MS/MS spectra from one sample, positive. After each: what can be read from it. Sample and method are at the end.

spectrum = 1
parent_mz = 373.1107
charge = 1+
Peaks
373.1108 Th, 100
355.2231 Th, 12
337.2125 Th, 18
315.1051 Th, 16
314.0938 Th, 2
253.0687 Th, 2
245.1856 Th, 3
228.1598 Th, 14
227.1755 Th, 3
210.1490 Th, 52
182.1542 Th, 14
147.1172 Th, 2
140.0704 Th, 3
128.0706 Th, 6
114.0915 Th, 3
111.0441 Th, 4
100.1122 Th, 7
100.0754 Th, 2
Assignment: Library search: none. Formula: undetermined. Small ions: 140.0704 C7H10NO2+, 128.0706 C6H10NO2+, 114.0915 C6H12NO+, 111.0441 C6H7O2+, 100.1122 C6H14N+. It comes off at 4.6 min.

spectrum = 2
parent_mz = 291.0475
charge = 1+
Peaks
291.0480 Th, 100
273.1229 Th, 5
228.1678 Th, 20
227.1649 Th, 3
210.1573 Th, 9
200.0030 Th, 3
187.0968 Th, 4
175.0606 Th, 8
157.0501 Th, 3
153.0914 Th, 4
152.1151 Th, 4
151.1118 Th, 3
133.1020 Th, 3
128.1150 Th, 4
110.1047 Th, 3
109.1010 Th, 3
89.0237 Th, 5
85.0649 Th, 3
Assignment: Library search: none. Formula: undetermined. Small ions: 157.0501 C7H9O4+, 89.0237 C3H5O3+, 85.0649 C5H9O+. It comes off at 5.0 min.

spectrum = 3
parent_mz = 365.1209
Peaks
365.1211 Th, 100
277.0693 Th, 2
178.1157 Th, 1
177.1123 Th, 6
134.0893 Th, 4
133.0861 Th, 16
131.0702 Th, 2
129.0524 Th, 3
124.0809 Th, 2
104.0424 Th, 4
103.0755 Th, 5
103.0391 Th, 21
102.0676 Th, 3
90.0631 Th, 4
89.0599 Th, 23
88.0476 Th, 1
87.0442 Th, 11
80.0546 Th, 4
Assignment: Likely formula C16H22O8 ([M+Na]+, ion C16H22NaO8+). Class: Benzene and substituted derivatives. It comes off at 5.0 min.
Annotated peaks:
365.1211 C16H22NaO8+ (precursor)
277.0693 C12H14NaO6+ (loss of C4H8O2)
177.1123 C8H17O4+
133.0861 C6H13O3+
131.0702 C6H11O3+
129.0524 C4H10NaO3+
103.0755 C5H11O2+
103.0391 C4H7O3+
89.0599 C4H9O2+
87.0442 C4H7O2+

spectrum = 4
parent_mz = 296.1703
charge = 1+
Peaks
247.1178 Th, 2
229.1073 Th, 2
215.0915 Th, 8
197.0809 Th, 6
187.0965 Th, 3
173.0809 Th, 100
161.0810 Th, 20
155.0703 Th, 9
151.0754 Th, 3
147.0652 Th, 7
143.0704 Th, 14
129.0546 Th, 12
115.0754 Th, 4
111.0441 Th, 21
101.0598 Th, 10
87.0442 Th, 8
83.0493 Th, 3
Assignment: Tentative composition C12H26NO7+. Some main peaks are unassigned, so the spectrum may be mixed. It comes off at 5.1 min.

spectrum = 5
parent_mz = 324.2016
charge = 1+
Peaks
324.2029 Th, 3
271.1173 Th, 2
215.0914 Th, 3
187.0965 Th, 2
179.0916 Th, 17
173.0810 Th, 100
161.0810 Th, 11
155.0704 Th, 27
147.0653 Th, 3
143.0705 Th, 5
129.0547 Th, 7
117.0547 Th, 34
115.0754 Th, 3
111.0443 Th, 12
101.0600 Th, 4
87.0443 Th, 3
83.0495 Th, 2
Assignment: Tentative composition C14H30NO7+. It comes off at 5.1 min.
Annotated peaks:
324.2029 C14H30NO7+ (precursor)
179.0916 C7H15O5+
173.0810 C8H13O4+
161.0810 C7H13O4+
155.0704 C8H11O3+
143.0705 C7H11O3+
129.0547 C6H9O3+
117.0547 C5H9O3+
111.0443 C6H7O2+

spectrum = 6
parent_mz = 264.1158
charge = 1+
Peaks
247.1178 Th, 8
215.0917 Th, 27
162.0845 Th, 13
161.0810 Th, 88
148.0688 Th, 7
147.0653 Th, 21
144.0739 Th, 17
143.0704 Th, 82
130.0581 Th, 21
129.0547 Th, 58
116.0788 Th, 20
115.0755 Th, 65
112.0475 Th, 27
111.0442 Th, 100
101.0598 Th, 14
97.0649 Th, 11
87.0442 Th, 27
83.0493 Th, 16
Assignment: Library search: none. Formula: undetermined. Small ions: 97.0649 C6H9O+, 83.0493 C5H7O+. It comes off at 5.1 min.

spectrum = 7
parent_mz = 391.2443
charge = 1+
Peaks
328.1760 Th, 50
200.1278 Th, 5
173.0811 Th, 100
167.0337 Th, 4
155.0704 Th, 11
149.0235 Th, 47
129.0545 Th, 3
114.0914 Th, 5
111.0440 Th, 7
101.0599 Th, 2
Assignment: Tentative composition C18H35N2O7+. Another ion of the same compound would help confirm this. It comes off at 5.3 min.
Annotated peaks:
328.1760 C16H26NO6+ (loss of C2H9NO)
200.1278 C10H18NO3+
173.0811 C8H13O4+
167.0337 C8H7O4+
155.0704 C8H11O3+
149.0235 C8H5O3+
114.0914 C6H12NO+
111.0440 C6H7O2+

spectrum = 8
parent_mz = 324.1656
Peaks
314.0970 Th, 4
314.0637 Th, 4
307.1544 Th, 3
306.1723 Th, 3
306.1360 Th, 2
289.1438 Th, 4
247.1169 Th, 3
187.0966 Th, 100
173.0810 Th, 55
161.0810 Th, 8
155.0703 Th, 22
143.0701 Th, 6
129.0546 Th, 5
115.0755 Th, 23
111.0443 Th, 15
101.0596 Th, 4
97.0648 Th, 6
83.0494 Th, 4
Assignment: Tentative composition C13H26NO8+. It comes off at 5.5 min.
Annotated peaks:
187.0966 C9H15O4+
173.0810 C8H13O4+
161.0810 C7H13O4+
155.0703 C8H11O3+
143.0701 C7H11O3+
129.0546 C6H9O3+
115.0755 C6H11O2+
111.0443 C6H7O2+
97.0648 C6H9O+
83.0494 C5H7O+

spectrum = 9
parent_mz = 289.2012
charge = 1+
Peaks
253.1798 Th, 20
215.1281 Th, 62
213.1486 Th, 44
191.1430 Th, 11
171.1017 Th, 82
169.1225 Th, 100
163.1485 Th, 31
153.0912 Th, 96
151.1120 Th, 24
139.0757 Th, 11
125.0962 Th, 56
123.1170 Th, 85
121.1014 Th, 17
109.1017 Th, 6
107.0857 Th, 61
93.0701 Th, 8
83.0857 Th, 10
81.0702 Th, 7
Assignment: Likely formula C15H28O5 ([M+H]+, ion C15H29O5+). It comes off at 5.5 min.
Annotated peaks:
253.1798 C15H25O3+ (loss of 2 H2O)
215.1281 C11H19O4+ (loss of C4H10O)
213.1486 C12H21O3+ (loss of C3H8O2)
191.1430 C13H19O+ (loss of C2H10O4)
171.1017 C9H15O3+
169.1225 C10H17O2+
163.1485 C12H19+
153.0912 C9H13O2+
151.1120 C10H15O+
139.0757 C8H11O2+
125.0962 C8H13O+
123.1170 C9H15+
121.1014 C9H13+
109.1017 C8H13+
107.0857 C8H11+
93.0701 C7H9+
83.0857 C6H11+
81.0702 C6H9+

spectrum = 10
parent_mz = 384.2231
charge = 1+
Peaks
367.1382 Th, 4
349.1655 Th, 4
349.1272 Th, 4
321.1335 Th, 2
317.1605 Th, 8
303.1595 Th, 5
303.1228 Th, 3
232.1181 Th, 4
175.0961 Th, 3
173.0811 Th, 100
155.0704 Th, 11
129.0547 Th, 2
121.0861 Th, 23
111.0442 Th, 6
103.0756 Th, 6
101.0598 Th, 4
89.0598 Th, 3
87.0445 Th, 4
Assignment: Tentative composition C16H34NO9+. It comes off at 5.5 min.
Annotated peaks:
317.1605 C15H25O7+ (loss of CH9NO2)
173.0811 C8H13O4+
155.0704 C8H11O3+
121.0861 C5H13O3+
111.0442 C6H7O2+
103.0756 C5H11O2+
101.0598 C5H9O2+
87.0445 C4H7O2+

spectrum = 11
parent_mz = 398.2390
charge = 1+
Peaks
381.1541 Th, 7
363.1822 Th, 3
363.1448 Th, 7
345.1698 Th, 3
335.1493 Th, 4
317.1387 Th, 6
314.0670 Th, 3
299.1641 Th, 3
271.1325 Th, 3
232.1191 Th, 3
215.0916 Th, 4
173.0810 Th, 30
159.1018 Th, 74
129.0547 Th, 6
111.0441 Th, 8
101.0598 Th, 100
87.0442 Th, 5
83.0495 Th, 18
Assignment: Likely formula C17H32O9 ([M+NH4]+, ion C17H36NO9+). A better scan would help confirm this. It comes off at 5.7 min.
Annotated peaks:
173.0810 C8H13O4+
159.1018 C8H15O3+
129.0547 C6H9O3+
111.0441 C6H7O2+
101.0598 C5H9O2+
87.0442 C4H7O2+
83.0495 C5H7O+

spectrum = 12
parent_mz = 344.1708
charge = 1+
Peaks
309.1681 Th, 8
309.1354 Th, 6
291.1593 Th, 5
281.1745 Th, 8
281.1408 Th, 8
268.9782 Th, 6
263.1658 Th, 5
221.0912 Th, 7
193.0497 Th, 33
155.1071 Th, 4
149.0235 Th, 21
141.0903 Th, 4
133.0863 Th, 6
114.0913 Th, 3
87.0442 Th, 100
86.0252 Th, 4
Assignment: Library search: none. Formula: undetermined. Small ions: 133.0863 C6H13O3+, 87.0442 C4H7O2+. It comes off at 6.1 min.

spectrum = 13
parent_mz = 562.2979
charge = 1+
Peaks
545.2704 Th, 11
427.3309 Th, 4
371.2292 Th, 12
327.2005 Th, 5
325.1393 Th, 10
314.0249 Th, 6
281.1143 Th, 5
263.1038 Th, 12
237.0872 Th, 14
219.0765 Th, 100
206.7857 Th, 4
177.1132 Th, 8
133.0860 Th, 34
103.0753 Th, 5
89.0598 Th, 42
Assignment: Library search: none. Formula: undetermined. Mass differences fit NH3 to 545.2704. Small ions: 133.0860 C6H13O3+, 89.0598 C4H9O2+. Often a marker: 133.0860 (polyethylene glycol unit), 89.0598 (polyethylene glycol unit); isomers are possible. It comes off at 6.1 min.

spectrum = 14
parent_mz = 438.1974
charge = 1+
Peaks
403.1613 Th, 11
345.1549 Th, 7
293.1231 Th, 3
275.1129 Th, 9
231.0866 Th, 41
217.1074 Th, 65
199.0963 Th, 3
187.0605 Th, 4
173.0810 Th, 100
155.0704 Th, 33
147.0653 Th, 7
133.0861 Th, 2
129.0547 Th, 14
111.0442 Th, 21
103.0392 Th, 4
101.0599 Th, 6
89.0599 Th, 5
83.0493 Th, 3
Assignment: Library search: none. Formula: undetermined. Mass differences fit H2O + NH3 to 403.1613. Small ions: 173.0810 C8H13O4+, 155.0704 C8H11O3+, 147.0653 C6H11O4+, 129.0547 C6H9O3+, 111.0442 C6H7O2+, 101.0599 C5H9O2+. It comes off at 6.1 min.

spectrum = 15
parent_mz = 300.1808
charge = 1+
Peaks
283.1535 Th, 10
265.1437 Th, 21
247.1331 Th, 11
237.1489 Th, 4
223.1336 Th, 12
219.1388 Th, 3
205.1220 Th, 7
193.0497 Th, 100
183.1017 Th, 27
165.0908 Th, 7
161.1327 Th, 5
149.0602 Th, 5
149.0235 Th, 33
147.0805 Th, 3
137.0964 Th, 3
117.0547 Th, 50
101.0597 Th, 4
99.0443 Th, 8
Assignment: Tentative composition C15H26NO5+. It comes off at 6.2 min.
Annotated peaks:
283.1535 C15H23O5+ (loss of NH3)
265.1437 C15H21O4+ (loss of H2O + NH3)
247.1331 C15H19O3+ (loss of 2 H2O + NH3)
237.1489 C14H21O3+ (loss of CH5NO2)
223.1336 C13H19O3+ (loss of C2H7NO2)
205.1220 C13H17O2+ (loss of C2H9NO3)
183.1017 C10H15O3+
165.0908 C10H13O2+
161.1327 C12H17+
149.0602 C9H9O2+
149.0235 C8H5O3+
117.0547 C5H9O3+
101.0597 C5H9O2+
99.0443 C5H7O2+
Chance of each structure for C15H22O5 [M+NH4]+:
Pleurospiroketal A, C=C1C2CCC(C)(O)C(O)C2OC12OC(C)(C)CC2=O (0.14)
CC1CCC2C(C)C(=O)OC2C(C)(C=O)C1CC(=O)O (0.05)
something else (0.81)

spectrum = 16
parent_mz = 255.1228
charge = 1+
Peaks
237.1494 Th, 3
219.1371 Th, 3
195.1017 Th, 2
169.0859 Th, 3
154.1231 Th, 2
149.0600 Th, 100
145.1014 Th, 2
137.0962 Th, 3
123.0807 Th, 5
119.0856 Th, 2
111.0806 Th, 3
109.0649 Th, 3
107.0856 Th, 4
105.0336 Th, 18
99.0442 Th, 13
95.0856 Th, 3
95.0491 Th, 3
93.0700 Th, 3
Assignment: Tentatively 2-[2-(2-hydroxyethoxy)ethoxy]ethyl benzoate, O=C(OCCOCCOCCO)c1ccccc1 (C13H18O5, [M+H]+). Class: Benzene and substituted derivatives. It comes off at 6.2 min.
Annotated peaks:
149.0600 C9H9O2+
123.0807 C8H11O+
107.0856 C8H11+
105.0336 C7H5O+
99.0442 C5H7O2+
Chance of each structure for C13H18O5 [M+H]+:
2-[2-(2-hydroxyethoxy)ethoxy]ethyl benzoate, O=C(OCCOCCOCCO)c1ccccc1 (0.56)
something else (0.44)

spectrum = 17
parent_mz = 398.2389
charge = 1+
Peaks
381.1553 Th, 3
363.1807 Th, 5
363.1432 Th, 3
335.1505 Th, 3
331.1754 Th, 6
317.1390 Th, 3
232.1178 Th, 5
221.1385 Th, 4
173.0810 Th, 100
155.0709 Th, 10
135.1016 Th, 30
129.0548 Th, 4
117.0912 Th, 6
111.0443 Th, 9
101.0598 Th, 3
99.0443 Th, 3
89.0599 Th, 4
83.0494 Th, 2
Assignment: Tentative composition C17H36NO9+. It comes off at 6.2 min.
Annotated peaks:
331.1754 C16H27O7+ (loss of CH9NO2)
173.0810 C8H13O4+
155.0709 C8H11O3+
135.1016 C6H15O3+
117.0912 C6H13O2+
111.0443 C6H7O2+
89.0599 C4H9O2+

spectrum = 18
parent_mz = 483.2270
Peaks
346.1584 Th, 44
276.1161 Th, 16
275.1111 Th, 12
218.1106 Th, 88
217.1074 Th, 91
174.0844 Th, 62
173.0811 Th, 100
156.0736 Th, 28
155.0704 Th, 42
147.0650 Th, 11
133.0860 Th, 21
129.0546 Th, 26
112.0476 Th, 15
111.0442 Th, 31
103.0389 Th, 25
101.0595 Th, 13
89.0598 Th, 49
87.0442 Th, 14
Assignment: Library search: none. Formula: undetermined. Small ions: 173.0811 C8H13O4+, 155.0704 C8H11O3+, 133.0860 C6H13O3+, 129.0546 C6H9O3+, 111.0442 C6H7O2+, 103.0389 C4H7O3+, 101.0595 C5H9O2+, 89.0598 C4H9O2+, 87.0442 C4H7O2+. Often a marker: 133.0860 (polyethylene glycol unit), 89.0598 (polyethylene glycol unit); isomers are possible. It comes off at 6.2 min.

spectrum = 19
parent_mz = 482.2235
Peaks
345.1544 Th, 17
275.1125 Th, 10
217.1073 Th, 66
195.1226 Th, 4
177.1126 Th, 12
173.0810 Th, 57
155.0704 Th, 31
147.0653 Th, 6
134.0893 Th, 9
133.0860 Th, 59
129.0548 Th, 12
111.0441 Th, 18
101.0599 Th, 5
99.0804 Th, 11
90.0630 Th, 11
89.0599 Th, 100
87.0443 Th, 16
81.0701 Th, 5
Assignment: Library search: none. Formula candidates: C20H36NO12+, score 0.90. If right, neutral C20H32O12, [M+NH4]+. If C20H36NO12+: peaks explained: 345.1544 C16H25O8+, 275.1125 C12H19O7+, 217.1073 C10H17O5+, 195.1226 C8H19O5+, 177.1126 C8H17O4+, 173.0810 C8H13O4+, 155.0704 C8H11O3+, 147.0653 C6H11O4+, 133.0860 C6H13O3+, 129.0548 C6H9O3+, 111.0441 C6H7O2+, 101.0599 C5H9O2+, 99.0804 C6H11O+, 89.0599 C4H9O2+, 87.0443 C4H7O2+, 81.0701 C6H9+. It comes off at 6.2 min.

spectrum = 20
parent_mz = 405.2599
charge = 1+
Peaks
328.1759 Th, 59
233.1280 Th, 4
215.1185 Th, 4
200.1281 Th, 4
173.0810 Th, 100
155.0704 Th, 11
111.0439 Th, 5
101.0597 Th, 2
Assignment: Tentative composition C19H37N2O7+. Another ion of the same compound would help confirm this. It comes off at 6.3 min.
Annotated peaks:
328.1759 C16H26NO6+ (loss of C3H11NO)
215.1185 C13H15N2O+
173.0810 C8H13O4+
155.0704 C8H11O3+
111.0439 C6H7O2+

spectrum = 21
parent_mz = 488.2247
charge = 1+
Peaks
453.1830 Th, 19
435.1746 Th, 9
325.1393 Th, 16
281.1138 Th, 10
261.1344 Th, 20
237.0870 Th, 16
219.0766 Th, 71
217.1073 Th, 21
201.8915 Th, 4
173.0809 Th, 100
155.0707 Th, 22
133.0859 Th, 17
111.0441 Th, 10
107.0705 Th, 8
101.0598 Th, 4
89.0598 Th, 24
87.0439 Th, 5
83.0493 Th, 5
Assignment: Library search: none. Formula candidates: C21H34N3O10+, score 0.62. If right, neutral C21H33N3O10, [M+H]+. If C21H34N3O10+: peaks explained: 325.1393 C15H21N2O6+, 281.1138 C13H17N2O5+, 261.1344 C12H21O6+, 237.0870 C11H13N2O4+, 219.0766 C11H11N2O3+, 217.1073 C10H17O5+, 173.0809 C8H13O4+, 155.0707 C8H11O3+, 133.0859 C6H13O3+, 111.0441 C6H7O2+, 107.0705 C4H11O3+, 101.0598 C5H9O2+, 89.0598 C4H9O2+, 87.0439 C4H7O2+, 83.0493 C5H7O+. It comes off at 6.3 min.

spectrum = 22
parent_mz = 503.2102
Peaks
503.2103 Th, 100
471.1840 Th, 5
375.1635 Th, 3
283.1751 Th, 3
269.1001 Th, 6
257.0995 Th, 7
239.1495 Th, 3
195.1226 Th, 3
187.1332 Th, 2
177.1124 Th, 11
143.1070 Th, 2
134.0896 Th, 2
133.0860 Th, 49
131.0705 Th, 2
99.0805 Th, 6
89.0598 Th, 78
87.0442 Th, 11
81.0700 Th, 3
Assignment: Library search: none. Formula: undetermined. Small ions: 133.0860 C6H13O3+, 99.0805 C6H11O+, 89.0598 C4H9O2+, 87.0442 C4H7O2+. Often a marker: 133.0860 (polyethylene glycol unit), 89.0598 (polyethylene glycol unit); isomers are possible. It comes off at 6.3 min.

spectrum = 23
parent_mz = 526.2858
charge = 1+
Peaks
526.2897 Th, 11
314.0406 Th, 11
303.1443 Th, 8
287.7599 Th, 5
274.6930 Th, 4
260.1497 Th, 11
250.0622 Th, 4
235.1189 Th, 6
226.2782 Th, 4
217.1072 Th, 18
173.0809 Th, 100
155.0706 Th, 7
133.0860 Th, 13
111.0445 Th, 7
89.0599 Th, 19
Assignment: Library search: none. Formula candidates: C23H44NO12+, score 0.82. If right, neutral C23H40O12, [M+NH4]+. If C23H44NO12+: assigned ions: 303.1443 C14H23O7+, 260.1497 C12H22NO5+, 217.1072 C10H17O5+, 173.0809 C8H13O4+, 155.0706 C8H11O3+, 133.0860 C6H13O3+, 111.0445 C6H7O2+, 89.0599 C4H9O2+. It comes off at 6.3 min.

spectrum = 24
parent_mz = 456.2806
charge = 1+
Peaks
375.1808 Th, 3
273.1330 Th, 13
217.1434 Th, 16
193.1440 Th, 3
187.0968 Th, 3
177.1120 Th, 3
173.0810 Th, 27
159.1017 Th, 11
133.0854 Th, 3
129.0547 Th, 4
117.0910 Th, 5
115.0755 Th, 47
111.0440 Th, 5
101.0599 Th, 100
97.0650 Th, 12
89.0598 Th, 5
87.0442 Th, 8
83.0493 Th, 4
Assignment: Tentative composition C20H42NO10+. It comes off at 6.5 min.
Annotated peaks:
217.1434 C11H21O4+
173.0810 C8H13O4+
159.1017 C8H15O3+
129.0547 C6H9O3+
117.0910 C6H13O2+
115.0755 C6H11O2+
111.0440 C6H7O2+
101.0599 C5H9O2+
97.0650 C6H9O+
89.0598 C4H9O2+
87.0442 C4H7O2+

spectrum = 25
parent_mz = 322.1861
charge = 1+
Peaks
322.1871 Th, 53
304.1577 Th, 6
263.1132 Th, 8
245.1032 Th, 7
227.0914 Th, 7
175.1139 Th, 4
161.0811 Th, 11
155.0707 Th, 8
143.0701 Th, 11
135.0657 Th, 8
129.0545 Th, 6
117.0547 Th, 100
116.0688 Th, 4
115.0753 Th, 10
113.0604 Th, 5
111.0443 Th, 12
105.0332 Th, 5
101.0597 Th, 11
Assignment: Tentative composition C14H28NO7+. It comes off at 6.5 min.
Annotated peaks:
322.1871 C14H28NO7+ (precursor)
263.1132 C11H19O7+ (loss of C3H9N)
245.1032 C11H17O6+ (loss of C3H11NO)
227.0914 C11H15O5+ (loss of C3H13NO2)
161.0811 C7H13O4+
155.0707 C8H11O3+
143.0701 C7H11O3+
135.0657 C5H11O4+
129.0545 C6H9O3+
117.0547 C5H9O3+
115.0753 C6H11O2+
113.0604 C6H9O2+
111.0443 C6H7O2+
105.0332 C7H5O+
101.0597 C5H9O2+

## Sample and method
Source given for the study: environmental samples
Mass spectrometer: Q Exactive
Sample: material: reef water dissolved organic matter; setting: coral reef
Study: Moorea2021 Diel PearlJam Recharge
MassIVE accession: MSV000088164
